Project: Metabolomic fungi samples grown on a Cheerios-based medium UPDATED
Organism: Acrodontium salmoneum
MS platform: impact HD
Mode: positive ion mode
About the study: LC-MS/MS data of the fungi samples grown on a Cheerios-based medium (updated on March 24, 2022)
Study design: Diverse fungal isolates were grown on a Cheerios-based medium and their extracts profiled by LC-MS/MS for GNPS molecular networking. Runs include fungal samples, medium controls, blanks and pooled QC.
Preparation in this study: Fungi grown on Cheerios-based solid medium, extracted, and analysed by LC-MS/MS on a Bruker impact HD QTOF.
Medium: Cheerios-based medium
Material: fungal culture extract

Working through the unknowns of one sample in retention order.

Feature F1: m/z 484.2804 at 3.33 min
121.0638 30 C8H9O+
134.0958 36 C9H12N+
135.0999 5
150.0906 100 C9H12NO+
151.0924 9
178.0855 98 C10H12NO2+
179.0889 10
206.0809 12 C11H12NO3+
323.1965 14 C20H25N3O+•
Best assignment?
Tentative composition C27H38N3O5+. (p = 0.55)

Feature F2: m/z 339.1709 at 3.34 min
93.0677 10
107.0508 16
113.0717 19
121.0975 9 C4H13N2O2+
123.0406 8
123.0813 9
134.0947 24 C9H12N+
141.0649 100 C6H9N2O2+ (C14H14O lost)
142.0731 19
149.0912 8 C5H13N2O3+ (C15H10 lost)
150.0921 39
151.0926 8
177.0524 9
209.0760 31
237.1092 8
252.1362 8 C17H18NO+ (C3H5NO2 lost)
311.1709 9
339.1698 15 C20H23N2O3+ precursor
Best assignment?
Tentative composition C20H23N2O3+. (p = 0.53)

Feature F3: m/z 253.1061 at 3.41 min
105.0681 12
109.0657 6
109.1008 5 C8H13+ (C5H4O5 lost)
115.0536 7 C9H7+ (C4H10O5 lost)
119.0844 6 C9H11+ (C4H6O5 lost)
123.0794 12
133.0642 26 C9H9O+ (C4H8O4 lost)
137.0966 8
151.0737 5 C9H11O2+ (C4H6O3 lost)
159.1177 4
161.0577 5
165.0662 6
165.0900 4 C10H13O2+ (C3H4O3 lost)
167.0839 12
179.0699 100 C10H11O3+ (C3H6O2 lost)
179.1046 5
180.0737 13
206.1147 5
Annotation?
Likely formula C13H16O5 ([M+H]+, ion C13H17O5+). (p = 0.85)

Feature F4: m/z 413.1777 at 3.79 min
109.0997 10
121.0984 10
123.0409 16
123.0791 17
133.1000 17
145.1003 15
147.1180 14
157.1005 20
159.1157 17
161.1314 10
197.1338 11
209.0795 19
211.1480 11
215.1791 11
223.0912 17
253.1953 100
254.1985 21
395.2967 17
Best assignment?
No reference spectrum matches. No formula scored well. Fragments with one fitting formula: 161.1314 C12H17+, 159.1157 C12H15+, 157.1005 C12H13+, 145.1003 C11H13+, 133.1000 C10H13+.

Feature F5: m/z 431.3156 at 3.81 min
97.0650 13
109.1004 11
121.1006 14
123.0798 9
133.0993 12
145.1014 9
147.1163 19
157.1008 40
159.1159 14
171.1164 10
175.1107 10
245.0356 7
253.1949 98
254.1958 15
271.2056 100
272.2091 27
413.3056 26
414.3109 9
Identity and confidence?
Likely formula C27H42O4 ([M+H]+, ion C27H43O4+).

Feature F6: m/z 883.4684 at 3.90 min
127.0379 24 C6H7O3+
129.0535 10 C6H9O3+
145.0490 31 C6H9O4+
147.0646 10 C6H11O4+
163.0594 18 C6H11O5+
253.1945 100 C19H25+
254.1975 20
271.2054 24
283.2411 16 C21H31+
289.0905 11 C12H17O8+
307.1027 10
395.2938 49 C27H39O2+
396.2964 15
413.3051 88
414.3088 23
431.3159 28
432.3177 9
435.1498 9
Best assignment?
Tentative composition C45H71O17+. (p = 0.60)

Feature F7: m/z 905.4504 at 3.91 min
123.0416 12
195.0981 8 C9H16NaO3+
207.0992 6
209.0788 10 C11H13O4+
241.0982 6
271.1214 6
283.1149 6
325.1599 7 C15H26NaO6+
385.1846 6 C19H29O8+
439.2209 6
455.2315 7
471.2277 8
473.2383 6
485.2169 21 C18H38NaO13+
503.2264 7 C27H35O9+
513.2673 6 C26H41O10+
529.2607 7
905.4495 100 C45H70NaO17+ precursor
Best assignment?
Tentative composition C45H70NaO17+. (p = 0.55)

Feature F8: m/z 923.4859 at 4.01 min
169.0838 10
197.0791 16 C10H13O4+
255.1224 8
275.1976 19
420.1872 26
455.2293 10
457.2193 11
459.2262 14
471.2268 10
485.2145 100
486.2152 20
487.2288 9
503.2266 54
504.2297 19
505.2298 9
511.2576 10
557.3272 10
905.4885 16
What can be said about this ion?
Likely CC(O)CCCC=CC=CC(=O)CCCCCCCC(=O)NC(CCC(N)=O)C(=O)NC1C(O)=NCCC(O)=NC(Cc2c[nH]c3ccccc23)C(O)=NC(CO)C(O)=NCC(=O)OC1C (C46H66N8O12, [M+H]+). Class: Peptidomimetics. (p = 0.73).
Ranked candidates for C46H66N8O12 [M+H]+: CC(O)CCCC=CC=CC(=O)CCCCCCCC(=O)NC(CCC(N)=O)C(=O)NC1C(O)=NCCC(O)=NC(Cc2c[nH]c3ccccc23)C(O)=NC(CO)C(O)=NCC(=O)OC1C: 0.73; none of these: 0.27

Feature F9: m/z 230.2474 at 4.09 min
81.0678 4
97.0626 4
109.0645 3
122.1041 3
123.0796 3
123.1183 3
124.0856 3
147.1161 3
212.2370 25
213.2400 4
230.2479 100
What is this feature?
Composition C14H32NO+; not identified further.

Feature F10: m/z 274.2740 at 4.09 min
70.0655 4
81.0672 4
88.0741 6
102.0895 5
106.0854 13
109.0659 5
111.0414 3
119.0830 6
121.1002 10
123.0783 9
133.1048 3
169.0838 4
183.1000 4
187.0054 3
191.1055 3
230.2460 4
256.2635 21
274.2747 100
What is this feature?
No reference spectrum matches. No formula scored well. Fragments with one fitting formula: 106.0854 C4H12NO2+.

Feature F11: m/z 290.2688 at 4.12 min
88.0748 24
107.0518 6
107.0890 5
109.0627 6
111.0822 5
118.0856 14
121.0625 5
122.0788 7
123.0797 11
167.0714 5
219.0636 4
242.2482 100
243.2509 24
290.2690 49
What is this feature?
Tentative composition C16H36NO3+. This scan alone may not settle the call.

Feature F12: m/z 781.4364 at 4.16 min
123.0415 14
127.0376 10 C6H7O3+
129.0540 15 C6H9O3+
137.0571 13
145.0492 12 C6H9O4+
147.0659 16
157.0999 11 C12H13+
169.0480 11 C8H9O4+
187.0605 19
205.0694 46 C8H13O6+
209.0817 10
253.1938 100 C19H25+
254.2003 24
255.0858 11 C12H15O6+
271.2046 22 C19H27O+
763.4282 23
764.4340 17
781.4417 21 C41H65O14+ precursor
Annotation?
Tentative composition C41H65O14+. This scan alone may not settle the call. (p = 0.88)

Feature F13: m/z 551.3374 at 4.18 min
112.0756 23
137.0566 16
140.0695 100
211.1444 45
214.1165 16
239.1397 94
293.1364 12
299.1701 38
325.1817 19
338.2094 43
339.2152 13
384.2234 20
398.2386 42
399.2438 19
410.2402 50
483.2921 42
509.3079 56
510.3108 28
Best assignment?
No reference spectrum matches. No formula scored well. Fragments with one fitting formula: 112.0756 C6H10NO+.

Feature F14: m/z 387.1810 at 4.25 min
93.0687 19 C7H9+
105.0694 100 C8H9+
106.0765 7
109.1026 7
111.0796 6 C7H11O+
121.0630 12
123.0424 5
123.0795 5
150.0560 6
255.1214 6 C13H19O5+ (C9H8O lost)
Annotation?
Likely formula C22H26O6 ([M+H]+, ion C22H27O6+). (p = 0.86).
Ranked candidates for C22H26O6 [M+H]+: Cc1ccc(C2OC3COC(c4ccc(C)cc4)OC3C(C(O)CO)O2)cc1: 0.51; Cc1ccc(C2OCC(C3OC(c4ccc(C)cc4)OC3C(O)CO)O2)cc1: 0.05; Cc1ccc(C2OCC(C(O)C(O)C3COC(c4ccc(C)cc4)O3)O2)cc1: 0.04; none of these: 0.40

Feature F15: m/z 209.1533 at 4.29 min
79.0545 8 C6H7+ (C7H14O2 lost)
91.0514 11
93.0708 8
105.0724 9
119.0885 6
123.0429 10
123.0784 9
123.1147 6
135.0801 13 C9H11O+ (C4H10O lost)
137.0575 14
139.0726 9
149.0608 6
151.0753 32 C9H11O2+ (C4H10 lost)
151.1110 9 C10H15O+ (C3H6O lost)
179.1047 24
193.1203 20 C12H17O2+ (CH4 lost)
194.1291 17 C12H18O2+•
209.1524 100 C13H21O2+ precursor
What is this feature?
Likely formula C13H20O2 ([M+H]+, ion C13H21O2+). This scan alone may not settle the call. (p = 0.92)

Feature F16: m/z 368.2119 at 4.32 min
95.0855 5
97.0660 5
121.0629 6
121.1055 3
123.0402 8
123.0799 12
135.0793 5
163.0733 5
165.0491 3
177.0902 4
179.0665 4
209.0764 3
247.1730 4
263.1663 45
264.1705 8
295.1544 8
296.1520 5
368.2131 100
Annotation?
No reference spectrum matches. No formula scored well. Fragments with one fitting formula: 95.0855 C7H11+.

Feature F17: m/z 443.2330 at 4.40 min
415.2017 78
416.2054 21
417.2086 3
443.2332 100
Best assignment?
Tentative composition C28H31N2O3+.

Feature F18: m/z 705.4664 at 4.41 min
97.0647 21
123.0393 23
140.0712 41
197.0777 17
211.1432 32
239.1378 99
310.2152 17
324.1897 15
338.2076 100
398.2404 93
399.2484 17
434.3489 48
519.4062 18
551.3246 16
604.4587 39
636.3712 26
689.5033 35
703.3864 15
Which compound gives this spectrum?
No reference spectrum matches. No formula scored well. Fragments with one fitting formula: 97.0647 C6H9O+.

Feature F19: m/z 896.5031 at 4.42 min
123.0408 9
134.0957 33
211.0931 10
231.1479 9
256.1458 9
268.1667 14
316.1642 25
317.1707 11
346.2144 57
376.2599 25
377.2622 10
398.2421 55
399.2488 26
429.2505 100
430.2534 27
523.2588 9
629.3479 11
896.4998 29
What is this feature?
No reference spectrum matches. No formula scored well. Fragments with one fitting formula: 134.0957 C9H12N+.

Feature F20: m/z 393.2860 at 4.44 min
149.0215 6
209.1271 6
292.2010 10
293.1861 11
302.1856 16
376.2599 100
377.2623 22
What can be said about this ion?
Composition C21H37N4O3+; not identified further.

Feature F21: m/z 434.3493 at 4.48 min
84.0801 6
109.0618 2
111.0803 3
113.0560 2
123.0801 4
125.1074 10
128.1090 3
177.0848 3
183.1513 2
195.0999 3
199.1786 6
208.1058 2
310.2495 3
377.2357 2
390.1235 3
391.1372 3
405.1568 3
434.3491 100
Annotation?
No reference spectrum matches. No formula scored well. Fragments with one fitting formula: 125.1074 C7H13N2+, 111.0803 C7H11O+, 84.0801 C5H10N+.

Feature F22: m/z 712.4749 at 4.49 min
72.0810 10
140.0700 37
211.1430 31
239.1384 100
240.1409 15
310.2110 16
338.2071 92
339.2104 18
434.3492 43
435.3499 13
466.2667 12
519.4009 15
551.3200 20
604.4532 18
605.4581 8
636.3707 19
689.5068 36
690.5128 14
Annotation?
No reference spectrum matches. No formula scored well. Fragments with one fitting formula: 140.0700 C7H10NO2+, 72.0810 C4H10N+.

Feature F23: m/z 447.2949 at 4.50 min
81.0332 38 C5H5O+
83.0478 28 C5H7O+
95.0847 100 C7H11+
97.0638 36 C6H9O+
111.0431 35 C6H7O2+
111.1163 14 C8H15+
113.0580 14
113.0962 22 C7H13O+
129.0536 31 C6H9O3+
135.1152 17 C10H15+
147.0648 12 C6H11O4+
153.1276 44
175.0158 11
259.1546 34
260.1556 12
406.1215 12
421.1457 14
445.2568 32
What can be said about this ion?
Tentative composition C23H43O8+. (p = 0.55)

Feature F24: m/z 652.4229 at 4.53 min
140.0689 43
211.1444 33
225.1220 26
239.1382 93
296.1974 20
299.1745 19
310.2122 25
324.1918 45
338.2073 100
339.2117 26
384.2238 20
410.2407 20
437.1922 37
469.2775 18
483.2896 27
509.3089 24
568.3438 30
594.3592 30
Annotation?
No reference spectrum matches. No formula scored well.

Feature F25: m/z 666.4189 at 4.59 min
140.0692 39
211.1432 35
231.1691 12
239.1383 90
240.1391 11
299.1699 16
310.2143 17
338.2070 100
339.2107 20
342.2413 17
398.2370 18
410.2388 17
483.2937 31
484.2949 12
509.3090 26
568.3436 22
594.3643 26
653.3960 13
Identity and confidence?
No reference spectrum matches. Ranked ion formulas (unconfirmed): C33H62N3NaO7P+, score 0.19.
